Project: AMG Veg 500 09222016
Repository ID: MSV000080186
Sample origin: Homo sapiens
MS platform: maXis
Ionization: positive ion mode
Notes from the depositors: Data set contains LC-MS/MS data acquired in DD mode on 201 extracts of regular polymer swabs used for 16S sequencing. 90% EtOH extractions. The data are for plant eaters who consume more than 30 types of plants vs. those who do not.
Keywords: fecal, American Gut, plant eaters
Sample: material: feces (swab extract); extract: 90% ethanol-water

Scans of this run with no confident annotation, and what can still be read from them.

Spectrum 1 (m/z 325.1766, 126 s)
add_peak(83.085, 17) [C6H11+] add_peak(124.075, 8) [C7H10NO+] add_peak(126.091, 52) [C7H12NO+] add_peak(136.075, 63) [C8H10NO+] add_peak(137.061, 6) add_peak(140.073, 5) add_peak(163.092, 4) add_peak(164.071, 100) [C9H10NO2+] add_peak(165.076, 7) add_peak(181.099, 14) add_peak(182.081, 97) [C9H12NO3+] add_peak(183.085, 15)
-> Tentative composition C16H25N2O5+. The call may need more than this one scan. Confidence 0.68.

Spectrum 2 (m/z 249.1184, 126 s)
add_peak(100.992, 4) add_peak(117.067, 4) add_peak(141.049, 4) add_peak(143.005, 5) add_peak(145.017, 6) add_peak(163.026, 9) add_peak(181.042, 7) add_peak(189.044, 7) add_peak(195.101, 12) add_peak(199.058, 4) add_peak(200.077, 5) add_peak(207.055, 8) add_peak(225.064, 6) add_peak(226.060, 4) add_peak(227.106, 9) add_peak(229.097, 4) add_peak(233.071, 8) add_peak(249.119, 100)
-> No formula scored well. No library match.

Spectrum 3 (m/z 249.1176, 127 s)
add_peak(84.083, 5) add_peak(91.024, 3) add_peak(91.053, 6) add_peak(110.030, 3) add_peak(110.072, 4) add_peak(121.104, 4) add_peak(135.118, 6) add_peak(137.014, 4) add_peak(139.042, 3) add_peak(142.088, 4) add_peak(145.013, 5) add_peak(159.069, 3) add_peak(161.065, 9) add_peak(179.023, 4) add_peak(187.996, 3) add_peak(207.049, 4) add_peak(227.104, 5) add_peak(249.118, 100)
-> No formula scored well. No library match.

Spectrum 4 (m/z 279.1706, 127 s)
add_peak(86.095, 39) add_peak(93.068, 4) add_peak(120.081, 100) [C8H10N+] add_peak(121.082, 14) add_peak(150.061, 5) add_peak(159.054, 5) add_peak(159.972, 7) add_peak(168.926, 6) add_peak(171.141, 6) add_peak(183.123, 5) add_peak(186.074, 5) add_peak(202.999, 5) add_peak(206.969, 7) add_peak(234.111, 5) [C13H16NO3+] add_peak(247.049, 5) add_peak(257.182, 6) add_peak(260.196, 6) add_peak(279.170, 16) [C15H23N2O3+ precursor]
-> C15H23N2O3+; most likely C15H22N2O3 as [M+H]+. No structure assigned. Class: Carboxylic acids and derivatives. Confidence 0.85.

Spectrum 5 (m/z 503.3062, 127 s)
add_peak(87.045, 13) add_peak(89.059, 100) [C4H9O2+ (*CCOCCO)] add_peak(107.068, 9) add_peak(126.096, 6) add_peak(133.085, 62) [C6H13O3+ (*CCOCCOCCO)] add_peak(136.075, 6) add_peak(177.113, 45) [C8H17O4+ (*CCOCCOCCOCCO)] add_peak(215.139, 8) add_peak(243.162, 5) add_peak(257.057, 6) add_peak(257.090, 8) add_peak(371.229, 5) add_peak(415.257, 5) add_peak(459.265, 7) add_peak(460.279, 6) add_peak(500.239, 9) add_peak(501.249, 7) add_peak(503.307, 11) [C22H47O12+ precursor]
-> [M+H]+ of C22H46O12, probably undecaethylene glycol, OCCOCCOCCOCCOCCOCCOCCOCCOCCOCCOCCO. Class: Organooxygen compounds. This scan alone may not settle the call. Confidence 0.78.
Candidates for C22H46O12 [M+H]+, with the chance of each: undecaethylene glycol, OCCOCCOCCOCCOCCOCCOCCOCCOCCOCCOCCO 78%; none of these 22%

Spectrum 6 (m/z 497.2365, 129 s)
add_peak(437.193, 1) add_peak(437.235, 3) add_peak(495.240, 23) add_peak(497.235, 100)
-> Tentative composition C20H42KO11+. This ion alone may not settle the call.

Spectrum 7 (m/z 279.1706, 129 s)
add_peak(86.096, 33) [C5H12N+] add_peak(120.080, 100) [C8H10N+] add_peak(121.082, 11) add_peak(130.044, 4) add_peak(136.072, 5) add_peak(148.061, 4) add_peak(235.137, 4) add_peak(260.137, 5)
-> C15H23N2O3+; most likely C15H22N2O3 as [M+H]+. No structure assigned. Class: Carboxylic acids and derivatives. This scan alone may not settle the call. Confidence 0.91.
Candidates for C15H22N2O3 [M+H]+, with the chance of each: H-Leu-Phe-OH, CC(C)CC(N)C(=O)NC(Cc1ccccc1)C(=O)O 13%; H-Ile-Phe, CCC(C)C(N)C(=O)NC(Cc1ccccc1)C(=O)O 3%; none of these 84%

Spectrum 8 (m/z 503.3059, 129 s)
add_peak(86.097, 7) add_peak(89.059, 95) [C4H9O2+ (*CCOCCO)] add_peak(90.064, 9) add_peak(131.069, 8) add_peak(133.086, 100) [C6H13O3+ (*CCOCCOCCO)] add_peak(134.090, 9) add_peak(177.113, 46) [C8H17O4+ (*CCOCCOCCOCCO)] add_peak(221.139, 7) add_peak(222.145, 5) add_peak(265.166, 8) add_peak(283.178, 9) add_peak(286.139, 5) add_peak(327.201, 5) [C14H31O8+ (*OCCOCCOCCOCCOCCOCCOCCO)] add_peak(415.257, 6) add_peak(459.276, 21) add_peak(500.239, 14) add_peak(501.229, 6) add_peak(503.305, 8) [C22H47O12+ precursor]
-> [M+H]+ of C22H46O12, probably undecaethylene glycol, OCCOCCOCCOCCOCCOCCOCCOCCOCCOCCOCCO. Class: Organooxygen compounds. This scan alone may not settle the call. Confidence 0.77.
Candidates for C22H46O12 [M+H]+, with the chance of each: undecaethylene glycol, OCCOCCOCCOCCOCCOCCOCCOCCOCCOCCOCCO 77%; none of these 23%

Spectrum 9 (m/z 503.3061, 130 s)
add_peak(87.042, 13) add_peak(89.059, 86) [C4H9O2+] add_peak(107.069, 8) add_peak(131.071, 5) [C6H11O3+] add_peak(133.084, 100) add_peak(134.087, 6) add_peak(151.091, 5) add_peak(175.093, 4) add_peak(177.112, 43) [C8H17O4+] add_peak(219.120, 4) add_peak(257.094, 5) add_peak(265.163, 5) [C12H25O6+] add_peak(371.229, 6) [C16H35O9+] add_peak(415.257, 5) add_peak(459.286, 9) add_peak(500.235, 10) add_peak(501.216, 4) add_peak(503.302, 9) [C22H47O12+ precursor]
-> Ion formula C22H47O12+; adduct and structure open. Class: Organooxygen compounds. This scan alone may not settle the call. Confidence 0.94.

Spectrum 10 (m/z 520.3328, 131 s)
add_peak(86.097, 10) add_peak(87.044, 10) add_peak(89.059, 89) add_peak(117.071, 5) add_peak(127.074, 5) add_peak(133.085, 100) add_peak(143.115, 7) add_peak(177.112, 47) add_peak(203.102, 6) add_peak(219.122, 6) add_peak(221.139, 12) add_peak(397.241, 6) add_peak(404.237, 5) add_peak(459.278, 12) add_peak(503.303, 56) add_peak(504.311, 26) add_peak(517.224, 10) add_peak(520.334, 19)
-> Ion formula C22H50NO12+; adduct and structure open. This scan alone may not settle the call.

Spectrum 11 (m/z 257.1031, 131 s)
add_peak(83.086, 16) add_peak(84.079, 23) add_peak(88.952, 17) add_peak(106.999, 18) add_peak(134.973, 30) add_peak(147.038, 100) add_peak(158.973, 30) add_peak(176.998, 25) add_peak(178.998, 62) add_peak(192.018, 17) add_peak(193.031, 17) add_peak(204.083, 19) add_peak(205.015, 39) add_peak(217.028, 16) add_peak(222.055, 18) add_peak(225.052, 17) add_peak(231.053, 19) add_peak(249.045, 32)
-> Fragments with one fitting formula: 83.086 C6H11+. No formula scored well. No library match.

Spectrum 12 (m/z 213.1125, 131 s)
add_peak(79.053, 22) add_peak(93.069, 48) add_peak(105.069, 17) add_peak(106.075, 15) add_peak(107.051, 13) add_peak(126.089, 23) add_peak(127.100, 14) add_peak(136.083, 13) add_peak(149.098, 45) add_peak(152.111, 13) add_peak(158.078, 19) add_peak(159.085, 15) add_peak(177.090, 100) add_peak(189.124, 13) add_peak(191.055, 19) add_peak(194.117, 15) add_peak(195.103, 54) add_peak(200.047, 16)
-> C11H17O4+; most likely C11H16O4 as [M+H]+. No structure assigned.

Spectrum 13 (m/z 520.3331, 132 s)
add_peak(89.059, 72) [C4H9O2+ (*CCOCCO)] add_peak(133.087, 100) [C6H13O3+ (*CCOCCOCCO)] add_peak(134.091, 7) add_peak(175.096, 4) [C8H15O4+] add_peak(177.113, 75) [C8H17O4+ (*CCOCCOCCOCCO)] add_peak(182.079, 4) add_peak(221.137, 7) add_peak(265.170, 5) add_peak(284.182, 5) add_peak(309.191, 6) add_peak(415.258, 6) add_peak(459.275, 13) add_peak(503.306, 56) [C22H47O12+] add_peak(504.308, 8) add_peak(517.217, 6) add_peak(520.340, 10)
-> [M+NH4]+ of C22H46O12, probably undecaethylene glycol, OCCOCCOCCOCCOCCOCCOCCOCCOCCOCCOCCO. This scan alone may not settle the call. Confidence 0.78.
Candidates for C22H46O12 [M+NH4]+, with the chance of each: undecaethylene glycol, OCCOCCOCCOCCOCCOCCOCCOCCOCCOCCOCCO 78%; none of these 22%

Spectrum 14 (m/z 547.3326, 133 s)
add_peak(87.043, 10) [C4H7O2+] add_peak(89.059, 76) [C4H9O2+] add_peak(107.070, 5) [C4H11O3+] add_peak(133.085, 100) [C6H13O3+] add_peak(175.095, 7) add_peak(177.112, 46) [C8H17O4+] add_peak(221.139, 11) [C10H21O5+] add_peak(459.279, 7) [C20H43O11+] add_peak(481.261, 8) add_peak(547.329, 9) [C24H51O13+ precursor]
-> [M+H]+ of C24H50O13; best candidate, uncertain: dodecaethylene glycol, OCCOCCOCCOCCOCCOCCOCCOCCOCCOCCOCCOCCO. Class: Organooxygen compounds. Confidence 0.67.
Candidates for C24H50O13 [M+H]+, with the chance of each: dodecaethylene glycol, OCCOCCOCCOCCOCCOCCOCCOCCOCCOCCOCCOCCO 67%; none of these 33%

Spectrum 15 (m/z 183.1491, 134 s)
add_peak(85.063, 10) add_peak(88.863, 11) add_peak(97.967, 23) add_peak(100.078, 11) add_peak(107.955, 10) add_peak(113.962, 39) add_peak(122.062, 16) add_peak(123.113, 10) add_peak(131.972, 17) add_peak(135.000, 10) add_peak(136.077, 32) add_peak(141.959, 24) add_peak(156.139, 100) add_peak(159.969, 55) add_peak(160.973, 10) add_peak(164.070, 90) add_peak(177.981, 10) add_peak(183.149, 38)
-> Tentative composition C10H19N2O+. Much of the strong signal is not assigned to this ion.

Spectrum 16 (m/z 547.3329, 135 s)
add_peak(87.043, 14) add_peak(89.059, 100) [C4H9O2+ (*CCOCCO)] add_peak(90.062, 4) add_peak(107.069, 9) [C4H11O3+ (*OCCOCCO)] add_peak(131.072, 8) add_peak(133.085, 77) [C6H13O3+ (*CCOCCOCCO)] add_peak(134.090, 4) add_peak(175.095, 8) add_peak(177.113, 53) add_peak(221.135, 5) add_peak(327.200, 5) [C14H31O8+ (*OCCOCCOCCOCCOCCOCCOCCO)] add_peak(459.286, 8) add_peak(544.275, 11) add_peak(545.261, 6) add_peak(547.329, 9) [C24H51O13+ precursor]
-> [M+H]+ of C24H50O13, probably dodecaethylene glycol, OCCOCCOCCOCCOCCOCCOCCOCCOCCOCCOCCOCCO. This scan alone may not settle the call. Confidence 0.78.
Candidates for C24H50O13 [M+H]+, with the chance of each: dodecaethylene glycol, OCCOCCOCCOCCOCCOCCOCCOCCOCCOCCOCCOCCO 78%; OCCOCCOCCOCCOCCOCCCCOCCOCCOCCOCCOCCOO 3%; none of these 19%

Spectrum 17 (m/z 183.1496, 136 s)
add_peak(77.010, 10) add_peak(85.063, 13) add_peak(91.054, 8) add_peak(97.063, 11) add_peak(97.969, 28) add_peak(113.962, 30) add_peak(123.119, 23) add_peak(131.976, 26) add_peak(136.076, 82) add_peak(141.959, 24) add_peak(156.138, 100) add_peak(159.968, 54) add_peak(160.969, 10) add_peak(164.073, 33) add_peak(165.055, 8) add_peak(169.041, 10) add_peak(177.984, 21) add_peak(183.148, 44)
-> Tentative composition C10H19N2O+. Much of the strong signal is not assigned to this ion.

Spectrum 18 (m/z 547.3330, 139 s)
add_peak(87.043, 7) add_peak(89.059, 85) [C4H9O2+ (*CCOCCO)] add_peak(90.062, 4) add_peak(131.070, 5) [C6H11O3+] add_peak(133.086, 100) [C6H13O3+ (*CCOCCOCCO)] add_peak(134.089, 6) add_peak(175.097, 4) [C8H15O4+] add_peak(177.113, 38) [C8H17O4+ (*CCOCCOCCOCCO)] add_peak(178.115, 5) add_peak(221.138, 6) [C10H21O5+ (*CCOCCOCCOCCOCCO)] add_peak(503.305, 5) [C22H47O12+] add_peak(544.270, 5) add_peak(547.332, 13) [C24H51O13+ precursor]
-> [M+H]+ of C24H50O13, probably dodecaethylene glycol, OCCOCCOCCOCCOCCOCCOCCOCCOCCOCCOCCOCCO. Class: Organooxygen compounds. Confidence 0.70.
Candidates for C24H50O13 [M+H]+, with the chance of each: dodecaethylene glycol, OCCOCCOCCOCCOCCOCCOCCOCCOCCOCCOCCOCCO 70%; none of these 30%

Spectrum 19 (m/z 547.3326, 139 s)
add_peak(87.044, 9) [C4H7O2+] add_peak(89.059, 86) [C4H9O2+ (*CCOCCO)] add_peak(131.070, 6) [C6H11O3+] add_peak(133.086, 100) [C6H13O3+ (*CCOCCOCCO)] add_peak(134.089, 6) add_peak(177.112, 43) [C8H17O4+ (*CCOCCOCCOCCO)] add_peak(221.139, 10) [C10H21O5+ (*CCOCCOCCOCCOCCO)] add_peak(547.331, 11) [C24H51O13+ precursor]
-> [M+H]+ of C24H50O13, probably dodecaethylene glycol, OCCOCCOCCOCCOCCOCCOCCOCCOCCOCCOCCOCCO. Class: Organooxygen compounds. Confidence 0.71.
Candidates for C24H50O13 [M+H]+, with the chance of each: dodecaethylene glycol, OCCOCCOCCOCCOCCOCCOCCOCCOCCOCCOCCOCCO 71%; none of these 29%

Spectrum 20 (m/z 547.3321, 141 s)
add_peak(87.044, 7) [C4H7O2+] add_peak(89.059, 93) [C4H9O2+ (*CCOCCO)] add_peak(131.070, 5) [C6H11O3+] add_peak(133.086, 100) [C6H13O3+ (*CCOCCOCCO)] add_peak(134.089, 6) add_peak(175.096, 4) [C8H15O4+] add_peak(177.112, 45) [C8H17O4+ (*CCOCCOCCOCCO)] add_peak(221.138, 11) [C10H21O5+ (*CCOCCOCCOCCOCCO)] add_peak(547.331, 13) [C24H51O13+ precursor]
-> [M+H]+ of C24H50O13, probably dodecaethylene glycol, OCCOCCOCCOCCOCCOCCOCCOCCOCCOCCOCCOCCO. Class: Organooxygen compounds. Confidence 0.71.
Candidates for C24H50O13 [M+H]+, with the chance of each: dodecaethylene glycol, OCCOCCOCCOCCOCCOCCOCCOCCOCCOCCOCCOCCO 71%; none of these 29%

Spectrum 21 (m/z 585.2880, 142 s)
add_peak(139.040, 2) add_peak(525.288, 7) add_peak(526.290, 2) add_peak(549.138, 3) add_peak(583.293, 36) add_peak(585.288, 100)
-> Tentative composition C24H50KO13+. This ion alone may not settle the call.

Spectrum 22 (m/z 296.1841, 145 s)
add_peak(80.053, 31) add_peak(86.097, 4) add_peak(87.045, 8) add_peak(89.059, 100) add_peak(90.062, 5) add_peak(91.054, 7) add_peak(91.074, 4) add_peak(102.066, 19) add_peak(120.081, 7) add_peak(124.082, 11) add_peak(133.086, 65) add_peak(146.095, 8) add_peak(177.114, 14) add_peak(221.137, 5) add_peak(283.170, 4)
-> Fragments with one fitting formula: 133.086 C6H13O3+, 120.081 C8H10N+, 91.054 C7H7+, 89.059 C4H9O2+. No formula scored well. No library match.

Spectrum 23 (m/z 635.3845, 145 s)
add_peak(87.043, 11) [C4H7O2+] add_peak(89.059, 89) [C4H9O2+ (*CCOCCO)] add_peak(131.070, 7) [C6H11O3+] add_peak(133.086, 100) [C6H13O3+ (*CCOCCOCCO)] add_peak(134.090, 5) add_peak(175.097, 6) [C8H15O4+] add_peak(177.112, 49) [C8H17O4+ (*CCOCCOCCOCCO)] add_peak(178.116, 6) add_peak(182.082, 7) add_peak(221.139, 11) [C10H21O5+ (*CCOCCOCCOCCOCCO)] add_peak(265.163, 5) add_peak(309.186, 5) [C21H25O2+] add_peak(635.384, 15) [C28H59O15+ precursor]
-> [M+H]+ of C28H58O15, probably HO-PEG14-OH, OCCOCCOCCOCCOCCOCCOCCOCCOCCOCCOCCOCCOCCOCCO. Class: Organooxygen compounds. Confidence 0.80.
Candidates for C28H58O15 [M+H]+, with the chance of each: HO-PEG14-OH, OCCOCCOCCOCCOCCOCCOCCOCCOCCOCCOCCOCCOCCOCCO 80%; none of these 20%

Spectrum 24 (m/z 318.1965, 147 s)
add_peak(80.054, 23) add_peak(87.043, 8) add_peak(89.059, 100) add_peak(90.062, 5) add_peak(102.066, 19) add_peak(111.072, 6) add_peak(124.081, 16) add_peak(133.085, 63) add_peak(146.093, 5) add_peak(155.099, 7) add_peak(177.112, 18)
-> Fragments with one fitting formula: 89.059 C4H9O2+, 87.043 C4H7O2+. No formula scored well. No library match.

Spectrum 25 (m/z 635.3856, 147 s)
add_peak(87.043, 14) [C4H7O2+] add_peak(89.059, 88) [C4H9O2+ (*CCOCCO)] add_peak(131.071, 8) [C6H11O3+] add_peak(133.086, 100) [C6H13O3+ (*CCOCCOCCO)] add_peak(175.097, 7) add_peak(177.113, 52) [C8H17O4+ (*CCOCCOCCOCCO)] add_peak(221.139, 13) add_peak(265.165, 6) [C12H25O6+ (*CCOCCOCCOCCOCCOCCO)] add_peak(635.385, 13) [C28H59O15+ precursor]
-> [M+H]+ of C28H58O15, probably HO-PEG14-OH, OCCOCCOCCOCCOCCOCCOCCOCCOCCOCCOCCOCCOCCOCCO. Confidence 0.81.
Candidates for C28H58O15 [M+H]+, with the chance of each: HO-PEG14-OH, OCCOCCOCCOCCOCCOCCOCCOCCOCCOCCOCCOCCOCCOCCO 81%; none of these 19%
